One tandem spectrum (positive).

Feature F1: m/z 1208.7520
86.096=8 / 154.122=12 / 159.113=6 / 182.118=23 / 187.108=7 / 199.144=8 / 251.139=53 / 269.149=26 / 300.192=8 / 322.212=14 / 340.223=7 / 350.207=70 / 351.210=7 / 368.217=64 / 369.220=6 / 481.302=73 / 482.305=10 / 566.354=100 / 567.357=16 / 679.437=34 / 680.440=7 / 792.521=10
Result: Low-mass fragments fit 159.113 C7H15N2O2+, 154.122 C9H16NO+, 86.096 C5H12N+. RT 7.2 min.

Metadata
Sample origin: Alternaria
MS platform: Q Exactive
Preparation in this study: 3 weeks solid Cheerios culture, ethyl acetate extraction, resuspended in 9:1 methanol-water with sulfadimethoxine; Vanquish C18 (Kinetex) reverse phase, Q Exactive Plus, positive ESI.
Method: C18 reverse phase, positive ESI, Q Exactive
Extract: ethyl acetate
Material: fungal culture extract
Time: 3 weeks
Project: Chemical and Genetic Fungal Diversity
Keywords: LCMS, ALTERNARIA
